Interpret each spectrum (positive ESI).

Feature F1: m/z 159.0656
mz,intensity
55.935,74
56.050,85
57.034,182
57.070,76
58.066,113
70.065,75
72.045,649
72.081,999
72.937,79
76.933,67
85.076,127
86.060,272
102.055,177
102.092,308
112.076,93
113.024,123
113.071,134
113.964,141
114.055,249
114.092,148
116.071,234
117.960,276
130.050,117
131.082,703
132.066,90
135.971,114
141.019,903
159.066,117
Best ion formula, uncertain: C7H11O4+. This spectrum alone may not be enough to confirm it. Some main peaks are unassigned, so the spectrum may be mixed. Elutes at 242 s.

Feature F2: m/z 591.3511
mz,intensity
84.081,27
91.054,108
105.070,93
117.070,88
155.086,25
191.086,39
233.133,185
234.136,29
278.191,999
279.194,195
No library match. Formula: undetermined. By mass alone: 117.070 C9H9+, 105.070 C8H9+, 91.054 C7H7+. Elutes at 220 s.

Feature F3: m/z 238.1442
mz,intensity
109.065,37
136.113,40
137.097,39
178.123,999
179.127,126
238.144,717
Ion C13H20NO3+, likely [M+H]+ of C13H19NO3; structure open. Elutes at 238 s.
Assigned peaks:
m/z 238.144 C13H20NO3+ (precursor)
m/z 178.123 C11H16NO+ (loss of C2H4O2)

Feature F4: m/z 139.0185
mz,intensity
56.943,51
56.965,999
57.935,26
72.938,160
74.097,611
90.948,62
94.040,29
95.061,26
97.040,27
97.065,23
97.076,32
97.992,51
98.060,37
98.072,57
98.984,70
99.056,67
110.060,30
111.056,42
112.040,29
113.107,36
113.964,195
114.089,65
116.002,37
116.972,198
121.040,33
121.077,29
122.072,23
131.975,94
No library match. Formula: undetermined. Elutes at 234 s.

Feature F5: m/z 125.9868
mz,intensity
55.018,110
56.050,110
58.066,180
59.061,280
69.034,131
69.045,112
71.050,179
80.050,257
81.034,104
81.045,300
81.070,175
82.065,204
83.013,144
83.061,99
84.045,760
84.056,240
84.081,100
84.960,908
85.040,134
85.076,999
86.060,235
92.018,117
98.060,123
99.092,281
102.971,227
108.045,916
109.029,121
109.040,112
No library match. Formula: undetermined. Elutes at 238 s.

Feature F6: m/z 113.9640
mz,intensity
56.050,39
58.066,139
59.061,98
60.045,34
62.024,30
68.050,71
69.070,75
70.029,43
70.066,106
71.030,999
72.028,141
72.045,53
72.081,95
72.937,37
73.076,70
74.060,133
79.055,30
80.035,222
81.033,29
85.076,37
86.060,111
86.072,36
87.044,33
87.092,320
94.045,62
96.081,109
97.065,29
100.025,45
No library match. Formula: undetermined. Elutes at 237 s.

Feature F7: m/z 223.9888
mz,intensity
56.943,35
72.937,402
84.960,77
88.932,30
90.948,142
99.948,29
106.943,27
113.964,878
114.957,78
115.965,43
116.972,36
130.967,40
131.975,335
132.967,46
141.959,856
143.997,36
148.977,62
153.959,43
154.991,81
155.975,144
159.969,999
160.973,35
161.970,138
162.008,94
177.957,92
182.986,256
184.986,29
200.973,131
Reads as inorganic or metal-containing ion. Elutes at 228 s.

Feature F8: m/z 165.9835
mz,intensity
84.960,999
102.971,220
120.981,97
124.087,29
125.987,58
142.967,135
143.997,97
Reads as inorganic or metal-containing ion. Elutes at 245 s.

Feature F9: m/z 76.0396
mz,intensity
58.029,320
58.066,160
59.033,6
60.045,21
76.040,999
Likely Glycine, NCC(=O)O (C2H5NO2, [M+H]+). A better scan would help confirm this. Elutes at 245 s.
Candidates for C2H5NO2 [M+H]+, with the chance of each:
Glycine, NCC(=O)O, p=0.84
not listed, p=0.16
Assigned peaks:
m/z 76.040 C2H6NO2+ (precursor)
m/z 58.029 C2H4NO+ (loss of H2O)

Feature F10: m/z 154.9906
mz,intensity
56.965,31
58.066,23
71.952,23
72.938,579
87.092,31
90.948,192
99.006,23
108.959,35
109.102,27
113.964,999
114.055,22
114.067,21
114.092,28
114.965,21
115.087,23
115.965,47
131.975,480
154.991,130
Reads as inorganic or metal-containing ion. Elutes at 225 s.

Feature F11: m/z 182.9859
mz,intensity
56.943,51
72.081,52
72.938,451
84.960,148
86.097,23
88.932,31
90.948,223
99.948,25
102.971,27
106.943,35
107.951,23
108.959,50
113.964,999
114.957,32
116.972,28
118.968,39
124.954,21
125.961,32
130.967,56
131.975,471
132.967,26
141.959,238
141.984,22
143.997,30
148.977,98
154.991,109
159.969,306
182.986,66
Reads as inorganic or metal-containing ion. Elutes at 227 s.

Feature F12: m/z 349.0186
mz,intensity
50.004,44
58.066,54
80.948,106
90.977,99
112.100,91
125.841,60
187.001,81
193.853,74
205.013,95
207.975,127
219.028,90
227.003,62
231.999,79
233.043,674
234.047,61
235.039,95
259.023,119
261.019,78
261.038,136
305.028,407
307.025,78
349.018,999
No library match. Formula: undetermined. Precursor loses CO2 to 305.028. By mass alone: 58.066 C3H8N+. Elutes at 240 s.

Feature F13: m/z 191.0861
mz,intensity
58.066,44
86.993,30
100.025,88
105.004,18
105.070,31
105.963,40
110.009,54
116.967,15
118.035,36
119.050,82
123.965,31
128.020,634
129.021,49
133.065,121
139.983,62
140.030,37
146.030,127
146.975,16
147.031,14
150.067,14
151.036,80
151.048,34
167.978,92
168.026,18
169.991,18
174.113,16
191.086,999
Best ion formula, uncertain: C15H11+. Possibly formed in the source. Elutes at 228 s.

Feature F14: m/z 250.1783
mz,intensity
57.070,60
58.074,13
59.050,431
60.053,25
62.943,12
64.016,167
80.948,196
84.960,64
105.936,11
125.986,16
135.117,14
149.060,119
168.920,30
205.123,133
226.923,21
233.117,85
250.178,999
[M+Na]+ of C13H25NO2; a weak lead is 13-aminotridec-8-enoic acid, NCCCCC=CCCCCCCC(=O)O or something close to it. Another ion of the same compound would help confirm this. Elutes at 235 s.
Assigned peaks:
m/z 250.178 C13H25NNaO2+ (precursor)
m/z 64.016 C2H3NNa+
m/z 59.050 C3H7O+
m/z 57.070 C4H9+

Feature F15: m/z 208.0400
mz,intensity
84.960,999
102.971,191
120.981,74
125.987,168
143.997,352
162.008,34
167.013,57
Likely calcium adduct ion: CaC7H10N3O2+. Elutes at 239 s.

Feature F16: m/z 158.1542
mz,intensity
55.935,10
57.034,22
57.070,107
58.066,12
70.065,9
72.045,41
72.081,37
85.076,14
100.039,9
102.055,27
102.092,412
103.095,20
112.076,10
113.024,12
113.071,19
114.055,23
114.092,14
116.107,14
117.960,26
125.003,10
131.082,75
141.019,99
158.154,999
Ion C9H20NO+, likely [M+H]+ of C9H19NO; structure open. A better scan would help confirm this. Elutes at 236 s.
Assigned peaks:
m/z 158.154 C9H20NO+ (precursor)
m/z 102.092 C5H12NO+ (loss of C4H8)
m/z 72.081 C4H10N+ (loss of C5H10O)
m/z 72.045 C3H6NO+ (loss of C6H14)
m/z 57.070 C4H9+
m/z 57.034 C3H5O+

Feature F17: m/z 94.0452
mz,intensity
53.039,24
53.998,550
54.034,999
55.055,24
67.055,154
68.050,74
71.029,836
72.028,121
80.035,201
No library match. Formula: undetermined. Elutes at 235 s.

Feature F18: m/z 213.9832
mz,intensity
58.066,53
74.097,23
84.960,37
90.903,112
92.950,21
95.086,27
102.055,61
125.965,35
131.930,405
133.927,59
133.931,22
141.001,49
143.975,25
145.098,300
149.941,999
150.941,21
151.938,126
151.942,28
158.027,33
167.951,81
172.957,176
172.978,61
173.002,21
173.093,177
Reads as inorganic or metal-containing ion. Elutes at 241 s.

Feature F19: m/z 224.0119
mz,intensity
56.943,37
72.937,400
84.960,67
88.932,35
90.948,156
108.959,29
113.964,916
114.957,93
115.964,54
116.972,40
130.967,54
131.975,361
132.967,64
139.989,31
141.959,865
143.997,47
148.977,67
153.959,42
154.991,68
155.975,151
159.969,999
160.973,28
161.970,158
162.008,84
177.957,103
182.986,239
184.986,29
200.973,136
Reads as inorganic or metal-containing ion. Elutes at 231 s.

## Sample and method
Organism or sample type: Mus musculus
Mass spectrometer: Q Exactive
Preparation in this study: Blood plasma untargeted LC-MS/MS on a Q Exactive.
Material: blood plasma
Time: 10 weeks
Dataset: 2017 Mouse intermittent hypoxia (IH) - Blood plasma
Tags: intermittent hypoxia, Blood plasma
MassIVE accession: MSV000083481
